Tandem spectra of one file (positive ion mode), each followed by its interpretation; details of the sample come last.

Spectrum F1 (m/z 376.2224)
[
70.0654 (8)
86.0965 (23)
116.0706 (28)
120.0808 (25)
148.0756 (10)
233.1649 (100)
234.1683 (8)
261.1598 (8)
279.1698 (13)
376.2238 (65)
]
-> Ion C20H30N3O4+, likely [M+H]+ of C20H29N3O4; structure open. Retention 172 s.
Possible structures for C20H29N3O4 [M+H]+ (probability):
  0.05 Phe-Ile-Pro, CCC(C)C(NC(=O)C(N)Cc1ccccc1)C(=O)N1CCCC1C(=O)O
  0.04 Leu-Phe-Pro, CC(C)CC(N)C(=O)NC(Cc1ccccc1)C(=O)N1CCCC1C(=O)O
  0.04 Phe-Leu-Pro, CC(C)CC(NC(=O)C(N)Cc1ccccc1)C(=O)N1CCCC1C(=O)O
  0.04 Ile-Phe-Pro, CCC(C)C(N)C(=O)NC(Cc1ccccc1)C(=O)N1CCCC1C(=O)O
  0.83 not listed
Peak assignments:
  376.2238 = precursor
  279.1698 = C15H23N2O3+ (loss of C5H7NO)
  261.1598 = C15H21N2O2+
  233.1649 = C14H21N2O+
  148.0756 = C9H10NO+
  120.0808 = C8H10N+
  116.0706 = C5H10NO2+
  86.0965 = C5H12N+
  70.0654 = C4H8N+

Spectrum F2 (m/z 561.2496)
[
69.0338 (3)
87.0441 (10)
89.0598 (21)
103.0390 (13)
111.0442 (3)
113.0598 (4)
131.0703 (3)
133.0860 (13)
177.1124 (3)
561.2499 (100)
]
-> Small ions: 131.0703 C6H11O3+, 113.0598 C6H9O2+, 111.0442 C6H7O2+, 103.0390 C4H7O3+, 89.0598 C4H9O2+, 87.0441 C4H7O2+, 69.0338 C4H5O+. Often a marker: 89.0598 (polyethylene glycol unit); isomers are possible. Formula candidates: C21H41N2O15+ 0.28. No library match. Retention 172 s.

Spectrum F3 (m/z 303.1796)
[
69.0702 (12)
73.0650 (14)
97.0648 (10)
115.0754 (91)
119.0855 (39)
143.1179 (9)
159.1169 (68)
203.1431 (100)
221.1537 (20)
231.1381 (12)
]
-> Ion C15H27O6+, likely [M+H]+ of C15H26O6; structure open. Retention 173 s.
Peak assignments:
  231.1381 = C15H19O2+ (loss of H8O4)
  221.1537 = C14H21O2+ (loss of CH6O4)
  203.1431 = C14H19O+
  159.1169 = C12H15+
  119.0855 = C9H11+
  115.0754 = C6H11O2+
  97.0648 = C6H9O+
  73.0650 = C4H9O+
  69.0702 = C5H9+

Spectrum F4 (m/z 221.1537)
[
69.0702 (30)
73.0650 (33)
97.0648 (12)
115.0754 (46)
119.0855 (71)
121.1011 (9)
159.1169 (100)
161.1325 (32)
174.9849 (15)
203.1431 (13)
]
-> Ion C14H21O2+, likely [M+H]+ of C14H20O2; structure open. Retention 173 s.
Peak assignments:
  203.1431 = C14H19O+ (loss of H2O)
  161.1325 = C12H17+ (loss of C2H4O2)
  159.1169 = C12H15+ (loss of C2H6O2)
  121.1011 = C9H13+
  119.0855 = C9H11+
  115.0754 = C6H11O2+
  97.0648 = C6H9O+
  73.0650 = C4H9O+
  69.0702 = C5H9+

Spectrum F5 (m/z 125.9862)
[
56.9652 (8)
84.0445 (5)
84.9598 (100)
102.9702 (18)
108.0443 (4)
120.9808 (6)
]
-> Reads as calcium adduct ion (CaC3H4NO2+). Retention 173 s.

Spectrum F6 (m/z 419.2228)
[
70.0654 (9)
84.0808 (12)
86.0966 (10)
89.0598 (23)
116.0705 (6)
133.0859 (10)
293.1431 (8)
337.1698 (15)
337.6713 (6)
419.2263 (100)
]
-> Small ions: 116.0705 C5H10NO2+, 89.0598 C4H9O2+, 86.0966 C5H12N+, 84.0808 C5H10N+, 70.0654 C4H8N+. Often a marker: 89.0598 (polyethylene glycol unit), 86.0966 (leucine or isoleucine immonium), 84.0808 (lysine or pipecolate immonium); isomers are possible. Formula: undetermined. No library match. Retention 176 s.

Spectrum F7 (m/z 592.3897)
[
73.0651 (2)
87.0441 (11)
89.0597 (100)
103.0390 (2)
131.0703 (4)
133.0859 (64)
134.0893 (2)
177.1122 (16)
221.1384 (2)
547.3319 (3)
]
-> Ion C26H58NO13+, likely [M+NH4]+ of C26H54O13; structure open. Class: Organooxygen compounds. Retention 176 s.
Possible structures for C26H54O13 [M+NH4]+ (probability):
  0.43 CCOCCOCCOCCOCCOCCOCCOCCOCCOCCOCCOCCOCCO
  0.05 OCCOCCOCCOCCOCCOCCCCOCCOCCOCCOCCOCCOCCO
  0.52 not listed
Peak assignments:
  177.1122 = C8H17O4+
  89.0597 = C4H9O2+
  87.0441 = C4H7O2+

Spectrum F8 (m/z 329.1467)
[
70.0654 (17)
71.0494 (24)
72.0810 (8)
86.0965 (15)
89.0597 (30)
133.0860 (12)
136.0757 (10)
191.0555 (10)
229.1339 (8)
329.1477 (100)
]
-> Ion C16H22N2NaO4+, likely [M+Na]+ of C16H22N2O4; structure open. A better scan would help confirm this. Retention 178 s.
Peak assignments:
  329.1477 = precursor
  229.1339 = C14H17N2O+
  191.0555 = C8H10NNaO3+•
  136.0757 = C8H10NO+
  86.0965 = C5H12N+
  72.0810 = C4H10N+
  71.0494 = C4H7O+
  70.0654 = C4H8N+

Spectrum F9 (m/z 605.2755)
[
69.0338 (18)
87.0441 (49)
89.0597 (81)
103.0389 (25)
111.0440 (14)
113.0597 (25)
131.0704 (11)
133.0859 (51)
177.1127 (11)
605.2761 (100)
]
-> Formula candidates: C23H45N2O16+ 0.62; C35H41O9+ 0.16. Under C23H45N2O16+: fragment formulas: 177.1127 C8H17O4+, 131.0704 C6H11O3+, 113.0597 C6H9O2+, 111.0440 C6H7O2+, 103.0389 C4H7O3+, 89.0597 C4H9O2+, 87.0441 C4H7O2+, 69.0338 C4H5O+. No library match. Retention 179 s.

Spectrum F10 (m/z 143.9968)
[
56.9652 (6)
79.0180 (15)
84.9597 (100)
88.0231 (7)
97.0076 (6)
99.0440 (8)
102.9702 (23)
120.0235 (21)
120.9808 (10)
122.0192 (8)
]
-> Reads as inorganic or metal-containing ion. Retention 180 s.

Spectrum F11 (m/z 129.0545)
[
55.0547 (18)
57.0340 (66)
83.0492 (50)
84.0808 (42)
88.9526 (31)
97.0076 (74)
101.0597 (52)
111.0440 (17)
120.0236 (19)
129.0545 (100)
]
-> Losses from the precursor: H2O to 111.0440, CO to 101.0597, CH2O2 to 83.0492, C2H2O3 to 55.0547. Small ions: 101.0597 C5H9O2+, 83.0492 C5H7O+, 57.0340 C3H5O+, 55.0547 C4H7+. Formula: undetermined. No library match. Retention 180 s.

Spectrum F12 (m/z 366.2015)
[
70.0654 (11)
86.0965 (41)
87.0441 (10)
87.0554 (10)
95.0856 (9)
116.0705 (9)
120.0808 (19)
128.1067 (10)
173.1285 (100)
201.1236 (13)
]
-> Tentatively Ser-Leu-Phe, CC(C)CC(NC(=O)C(N)CO)C(=O)NC(Cc1ccccc1)C(=O)O or a related isomer (C18H27N3O5, [M+H]+). Class: Polypeptides. Retention 181 s.
Possible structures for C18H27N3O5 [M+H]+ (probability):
  0.23 Ser-Ile-Phe, CCC(C)C(NC(=O)C(N)CO)C(=O)NC(Cc1ccccc1)C(=O)O
  0.13 Ser-Leu-Phe, CC(C)CC(NC(=O)C(N)CO)C(=O)NC(Cc1ccccc1)C(=O)O
  0.64 not listed
Peak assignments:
  201.1236 = C9H17N2O3+
  173.1285 = C8H17N2O2+
  128.1067 = C7H14NO+
  120.0808 = C8H10N+
  116.0705 = C5H10NO2+
  95.0856 = C7H11+
  87.0554 = C3H7N2O+
  87.0441 = C4H7O2+
  86.0965 = C5H12N+
  70.0654 = C4H8N+

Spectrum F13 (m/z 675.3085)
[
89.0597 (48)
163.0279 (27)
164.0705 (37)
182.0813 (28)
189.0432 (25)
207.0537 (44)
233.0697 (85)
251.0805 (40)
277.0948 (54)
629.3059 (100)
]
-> Losses from the precursor: CH2O2 to 629.3059. Small ions: 89.0597 C4H9O2+. Often a marker: 89.0597 (polyethylene glycol unit); isomers are possible. Formula: undetermined. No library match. Retention 183 s.

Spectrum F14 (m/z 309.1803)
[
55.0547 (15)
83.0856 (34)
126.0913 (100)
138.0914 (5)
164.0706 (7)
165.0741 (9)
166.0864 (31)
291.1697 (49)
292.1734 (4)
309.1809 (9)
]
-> Ion C16H25N2O4+, likely [M+H]+ of C16H24N2O4; structure open. Class: Carboxylic acids and derivatives. A better scan would help confirm this. Retention 183 s.
Possible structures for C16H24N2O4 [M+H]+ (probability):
  0.17 COC(=O)C(CC(C)C)NC(=O)C(N)Cc1ccc(O)cc1 (in silico)
  0.83 not listed
Peak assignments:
  309.1809 = precursor
  291.1697 = C16H23N2O3+ (loss of H2O)
  166.0864 = C9H12NO2+
  164.0706 = C9H10NO2+
  138.0914 = C8H12NO+
  126.0913 = C7H12NO+
  83.0856 = C6H11+
  55.0547 = C4H7+

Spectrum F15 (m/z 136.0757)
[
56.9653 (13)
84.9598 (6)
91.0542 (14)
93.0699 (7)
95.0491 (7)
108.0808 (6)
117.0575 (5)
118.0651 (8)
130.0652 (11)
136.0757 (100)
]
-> Tentative composition C8H10NO+. Retention 184 s.
Peak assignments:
  136.0757 = precursor
  118.0651 = C8H8N+ (loss of H2O)
  117.0575 = C8H7N+•
  108.0808 = C7H10N+ (loss of CO)
  95.0491 = C6H7O+ (loss of C2H3N)
  93.0699 = C7H9+ (loss of HNCO)
  91.0542 = C7H7+ (loss of CH3NO)

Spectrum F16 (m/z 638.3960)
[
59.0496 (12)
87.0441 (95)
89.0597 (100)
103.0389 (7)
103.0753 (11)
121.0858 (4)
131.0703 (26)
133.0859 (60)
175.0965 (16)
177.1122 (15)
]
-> Ion C27H60NO15+, likely [M+NH4]+ of C27H56O15; structure open. Retention 184 s.
Peak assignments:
  177.1122 = C8H17O4+
  175.0965 = C8H15O4+
  131.0703 = C6H11O3+
  121.0858 = C5H13O3+
  103.0753 = C5H11O2+
  103.0389 = C4H7O3+
  89.0597 = C4H9O2+
  87.0441 = C4H7O2+
  59.0496 = C3H7O+

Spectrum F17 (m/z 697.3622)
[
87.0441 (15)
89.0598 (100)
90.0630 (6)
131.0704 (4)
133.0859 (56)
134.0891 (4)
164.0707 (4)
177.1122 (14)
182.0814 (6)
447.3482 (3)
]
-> Tentative composition C32H57O16+. A better scan would help confirm this. Retention 185 s.
Peak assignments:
  177.1122 = C8H17O4+
  89.0598 = C4H9O2+
  87.0441 = C4H7O2+

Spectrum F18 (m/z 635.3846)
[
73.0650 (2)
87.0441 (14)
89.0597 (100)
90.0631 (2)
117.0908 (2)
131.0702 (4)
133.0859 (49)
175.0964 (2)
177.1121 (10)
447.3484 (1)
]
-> [M+H]+ of C28H58O15, probably HO-PEG14-OH, OCCOCCOCCOCCOCCOCCOCCOCCOCCOCCOCCOCCOCCOCCO. Class: Organooxygen compounds. Retention 187 s.
Possible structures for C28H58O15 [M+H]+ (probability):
  0.83 HO-PEG14-OH, OCCOCCOCCOCCOCCOCCOCCOCCOCCOCCOCCOCCOCCOCCO
  0.17 not listed
Peak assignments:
  177.1121 = C8H17O4+ (*CCOCCOCCOCCO)
  89.0597 = C4H9O2+ (*CCOCCO)
  87.0441 = C4H7O2+

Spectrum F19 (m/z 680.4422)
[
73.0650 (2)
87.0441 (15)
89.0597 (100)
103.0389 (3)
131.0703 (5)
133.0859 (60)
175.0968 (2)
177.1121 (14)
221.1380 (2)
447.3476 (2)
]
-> Ion C30H66NO15+, likely [M+NH4]+ of C30H62O15; structure open. Class: Organooxygen compounds. Retention 187 s.
Possible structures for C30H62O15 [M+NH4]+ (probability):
  0.43 CCOCCOCCOCCOCCOCCOCCOCCOCCOCCOCCOCCOCCOCCOCCO
  0.17 OCCOCCOCCOCCOCCOCCOCCCCOCCOCCOCCOCCOCCOCCOCCO
  0.40 not listed
Peak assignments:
  177.1121 = C8H17O4+
  131.0703 = C6H11O3+
  89.0597 = C4H9O2+
  87.0441 = C4H7O2+

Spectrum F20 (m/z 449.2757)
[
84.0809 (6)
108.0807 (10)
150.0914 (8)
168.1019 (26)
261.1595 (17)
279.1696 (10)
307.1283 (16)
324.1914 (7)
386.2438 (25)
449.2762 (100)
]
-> Tentative composition C23H37N4O5+. This spectrum alone may not be enough to confirm it. Retention 188 s.
Possible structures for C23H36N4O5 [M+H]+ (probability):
  0.12 CC(C)CC(N)C(=O)NC(CC(C)C)C(=O)NCC(=O)NC(Cc1ccccc1)C(=O)O
  0.88 not listed
Peak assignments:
  449.2762 = precursor
  386.2438 = C22H32N3O3+ (loss of CH5NO2)
  324.1914 = C16H26N3O4+
  307.1283 = C15H19N2O5+
  279.1696 = C15H23N2O3+
  261.1595 = C15H21N2O2+
  168.1019 = C9H14NO2+
  150.0914 = C9H12NO+
  108.0807 = C7H10N+
  84.0809 = C5H10N+

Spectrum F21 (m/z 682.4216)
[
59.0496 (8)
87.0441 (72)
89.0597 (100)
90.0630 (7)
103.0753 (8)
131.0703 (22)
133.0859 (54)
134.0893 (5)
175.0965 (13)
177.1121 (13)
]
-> Ion C29H64NO16+, likely [M+NH4]+ of C29H60O16; structure open. Retention 190 s.
Peak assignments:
  177.1121 = C8H17O4+
  175.0965 = C8H15O4+
  131.0703 = C6H11O3+
  103.0753 = C5H11O2+
  89.0597 = C4H9O2+
  87.0441 = C4H7O2+
  59.0496 = C3H7O+

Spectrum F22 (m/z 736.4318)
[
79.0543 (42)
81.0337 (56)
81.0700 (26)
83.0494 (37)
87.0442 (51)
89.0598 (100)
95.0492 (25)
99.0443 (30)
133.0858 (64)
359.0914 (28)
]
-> Ion C32H66NO17+, likely [M+NH4]+ of C32H62O17; structure open. A better scan would help confirm this. Retention 190 s.
Peak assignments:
  99.0443 = C5H7O2+
  95.0492 = C6H7O+
  89.0598 = C4H9O2+
  87.0442 = C4H7O2+
  83.0494 = C5H7O+
  81.0700 = C6H9+
  81.0337 = C5H5O+
  79.0543 = C6H7+

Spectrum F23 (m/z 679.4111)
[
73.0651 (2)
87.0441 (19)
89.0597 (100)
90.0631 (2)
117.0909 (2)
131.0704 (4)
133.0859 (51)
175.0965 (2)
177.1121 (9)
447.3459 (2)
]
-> [M+H]+ of C30H62O16, probably HO-PEG15-OH, OCCOCCOCCOCCOCCOCCOCCOCCOCCOCCOCCOCCOCCOCCOCCO. Class: Organooxygen compounds. Retention 191 s.
Possible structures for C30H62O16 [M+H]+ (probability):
  0.86 HO-PEG15-OH, OCCOCCOCCOCCOCCOCCOCCOCCOCCOCCOCCOCCOCCOCCOCCO
  0.14 not listed
Peak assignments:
  177.1121 = C8H17O4+ (*CCOCCOCCOCCO)
  131.0704 = C6H11O3+
  89.0597 = C4H9O2+ (*CCOCCO)
  87.0441 = C4H7O2+

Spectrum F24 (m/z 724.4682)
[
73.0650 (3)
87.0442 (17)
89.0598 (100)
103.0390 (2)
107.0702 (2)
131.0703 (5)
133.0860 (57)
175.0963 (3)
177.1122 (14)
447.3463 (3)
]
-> Tentative composition C32H70NO16+. Retention 191 s.
Possible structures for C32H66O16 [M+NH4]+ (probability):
  0.11 OCCOCCOCCOCCOCCOCCOCCOCCCCOCCOCCOCCOCCOCCOCCOCCO (in silico)
  0.04 CCOCCOCCOCCOCCOCCOCCOCCOCCOCCOCCOCCOCCOCCOCCOCCO
  0.85 not listed
Peak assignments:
  177.1122 = C8H17O4+
  131.0703 = C6H11O3+
  89.0598 = C4H9O2+
  87.0442 = C4H7O2+

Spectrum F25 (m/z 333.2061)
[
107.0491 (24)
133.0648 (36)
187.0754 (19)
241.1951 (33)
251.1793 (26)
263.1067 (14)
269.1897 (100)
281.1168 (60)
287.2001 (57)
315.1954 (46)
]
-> Ion C20H29O4+, likely [M+H]+ of C20H28O4; structure open. Retention 192 s.
Peak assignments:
  315.1954 = C20H27O3+ (loss of H2O)
  287.2001 = C19H27O2+ (loss of CH2O2)
  269.1897 = C19H25O+ (loss of CH2O2 + H2O)
  251.1793 = C19H23+ (loss of CH6O4)
  241.1951 = C18H25+ (loss of C2H4O4)
  187.0754 = C12H11O2+
  133.0648 = C9H9O+
  107.0491 = C7H7O+

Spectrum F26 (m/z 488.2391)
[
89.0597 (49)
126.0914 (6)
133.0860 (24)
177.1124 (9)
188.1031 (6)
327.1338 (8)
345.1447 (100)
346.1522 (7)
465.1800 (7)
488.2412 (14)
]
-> Small ions: 126.0914 C7H12NO+, 89.0597 C4H9O2+. Often a marker: 89.0597 (polyethylene glycol unit); isomers are possible. Formula candidates: C25H34N3O7+ 0.09. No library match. Retention 192 s.

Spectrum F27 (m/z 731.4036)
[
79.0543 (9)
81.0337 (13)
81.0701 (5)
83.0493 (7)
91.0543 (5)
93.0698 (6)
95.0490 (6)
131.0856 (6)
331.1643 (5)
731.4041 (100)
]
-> Small ions: 131.0856 C10H11+, 93.0698 C7H9+, 91.0543 C7H7+, 83.0493 C5H7O+, 81.0701 C6H9+, 81.0337 C5H5O+, 79.0543 C6H7+. Often a marker: 91.0543 (benzyl or tropylium); isomers are possible. Formula: undetermined. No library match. Retention 194 s.

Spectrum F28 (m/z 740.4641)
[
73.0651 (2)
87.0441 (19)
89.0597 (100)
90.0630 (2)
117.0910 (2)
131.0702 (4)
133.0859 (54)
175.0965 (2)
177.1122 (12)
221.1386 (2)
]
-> [M+NH4]+ of C32H66O17, probably HO-PEG16-OH, OCCOCCOCCOCCOCCOCCOCCOCCOCCOCCOCCOCCOCCOCCOCCOCCO. Class: Organooxygen compounds. Retention 195 s.
Possible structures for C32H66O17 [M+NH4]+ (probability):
  0.84 HO-PEG16-OH, OCCOCCOCCOCCOCCOCCOCCOCCOCCOCCOCCOCCOCCOCCOCCOCCO
  0.16 not listed
Peak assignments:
  177.1122 = C8H17O4+ (*CCOCCOCCOCCO)
  131.0702 = C6H11O3+
  89.0597 = C4H9O2+ (*CCOCCO)
  87.0441 = C4H7O2+

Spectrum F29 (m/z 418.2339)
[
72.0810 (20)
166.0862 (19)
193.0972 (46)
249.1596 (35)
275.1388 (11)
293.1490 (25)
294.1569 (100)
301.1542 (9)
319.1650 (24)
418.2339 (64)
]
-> Tentative composition C22H32N3O5+. A better scan would help confirm this. Retention 196 s.
Peak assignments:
  418.2339 = precursor
  319.1650 = C17H23N2O4+ (loss of C5H9NO)
  301.1542 = C17H21N2O3+
  294.1569 = C15H22N2O4+•
  293.1490 = C15H21N2O4+
  275.1388 = C15H19N2O3+
  249.1596 = C14H21N2O2+
  193.0972 = C10H13N2O2+
  166.0862 = C9H12NO2+
  72.0810 = C4H10N+

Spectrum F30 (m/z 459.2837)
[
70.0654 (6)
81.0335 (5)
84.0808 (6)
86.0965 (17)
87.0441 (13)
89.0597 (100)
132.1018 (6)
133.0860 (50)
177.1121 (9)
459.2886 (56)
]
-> Small ions: 89.0597 C4H9O2+, 87.0441 C4H7O2+, 86.0965 C5H12N+, 84.0808 C5H10N+, 70.0654 C4H8N+. Often a marker: 89.0597 (polyethylene glycol unit), 86.0965 (leucine or isoleucine immonium); isomers are possible. Formula: undetermined. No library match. Retention 197 s.

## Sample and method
Organism: Homo sapiens
Instrument: Q Exactive
Study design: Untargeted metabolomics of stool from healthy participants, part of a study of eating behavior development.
Clinical group: healthy
Material: stool
Method: C18 RP-UHPLC, Q Exactive, positive mode
Extract: ethanol-water (9:1)
Dataset: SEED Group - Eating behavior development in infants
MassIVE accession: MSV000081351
